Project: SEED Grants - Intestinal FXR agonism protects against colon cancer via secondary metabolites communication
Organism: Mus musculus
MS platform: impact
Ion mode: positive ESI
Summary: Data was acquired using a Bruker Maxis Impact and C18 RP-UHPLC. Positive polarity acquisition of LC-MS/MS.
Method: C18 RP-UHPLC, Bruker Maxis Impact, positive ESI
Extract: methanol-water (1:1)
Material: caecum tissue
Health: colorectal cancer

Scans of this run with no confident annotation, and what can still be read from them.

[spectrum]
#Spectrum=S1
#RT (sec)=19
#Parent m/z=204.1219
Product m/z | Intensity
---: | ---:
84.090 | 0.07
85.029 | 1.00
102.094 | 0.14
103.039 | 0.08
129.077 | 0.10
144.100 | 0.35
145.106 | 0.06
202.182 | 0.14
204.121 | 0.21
Tentatively Acetylcarnitine, CC(=O)OC(CC(=O)O)C[N+](C)(C)C or a related isomer (C9H18NO4, [M]+). A better scan would help confirm this. Estimated probability 0.60.
Possible structures for C9H18NO4 [M+H]+ (probability): Acetylcarnitine, CC(=O)OC(CC(=O)O)C[N+](C)(C)C, p=0.30; other, p=0.70
Peak assignments: 85.029 C4H5O2+; 103.039 C4H7O3+

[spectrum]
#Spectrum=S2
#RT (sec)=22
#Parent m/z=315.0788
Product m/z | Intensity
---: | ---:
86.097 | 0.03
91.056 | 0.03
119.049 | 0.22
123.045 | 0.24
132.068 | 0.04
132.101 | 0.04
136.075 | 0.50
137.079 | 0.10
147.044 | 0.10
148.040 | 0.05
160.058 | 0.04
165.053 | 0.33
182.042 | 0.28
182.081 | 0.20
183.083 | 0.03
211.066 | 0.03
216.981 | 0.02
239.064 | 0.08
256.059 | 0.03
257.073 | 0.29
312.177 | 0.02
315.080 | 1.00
Tentatively EDTA, O=C(O)CN(CCN(CC(=O)O)CC(=O)O)CC(=O)O (C10H16N2O8, [M+Na]+). Estimated probability 0.67.
Possible structures for C10H16N2O8 [M+Na]+ (probability): EDTA, O=C(O)CN(CCN(CC(=O)O)CC(=O)O)CC(=O)O, p=0.67; other, p=0.33
Peak assignments: 86.097 C5H12N+; 91.056 C7H7+; 119.049 C8H7O+; 123.045 C7H7O2+; 132.101 C6H14NO2+; 136.075 C8H10NO+; 147.044 C9H7O2+; 148.040 C8H6NO2+; 160.058 C4H11NNaO4+; 182.042 C6H9NNaO4+; 182.081 C9H12NO3+; 211.066 C7H12N2NaO4+; 257.073 C8H14N2NaO6+ (C2H2O2 lost); 315.080 precursor

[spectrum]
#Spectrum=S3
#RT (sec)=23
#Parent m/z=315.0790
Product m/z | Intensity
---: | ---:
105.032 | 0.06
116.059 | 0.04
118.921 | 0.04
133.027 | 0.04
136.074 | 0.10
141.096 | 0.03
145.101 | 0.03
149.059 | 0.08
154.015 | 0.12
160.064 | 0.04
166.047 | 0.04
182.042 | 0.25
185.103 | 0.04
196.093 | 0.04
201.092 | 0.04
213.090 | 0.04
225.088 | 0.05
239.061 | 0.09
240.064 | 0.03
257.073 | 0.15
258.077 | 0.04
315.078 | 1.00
Tentatively EDTA, O=C(O)CN(CCN(CC(=O)O)CC(=O)O)CC(=O)O (C10H16N2O8, [M+Na]+). Estimated probability 0.58.
Possible structures for C10H16N2O8 [M+Na]+ (probability): EDTA, O=C(O)CN(CCN(CC(=O)O)CC(=O)O)CC(=O)O, p=0.58; other, p=0.42
Peak assignments: 136.074 C6H11NNaO+; 154.015 C6H4NO4+; 166.047 C6H9NNaO3+; 182.042 C6H9NNaO4+; 196.093 C8H15NNaO3+; 239.061 C8H12N2NaO5+ (C2H4O3 lost); 257.073 C8H14N2NaO6+ (C2H2O2 lost); 315.078 precursor
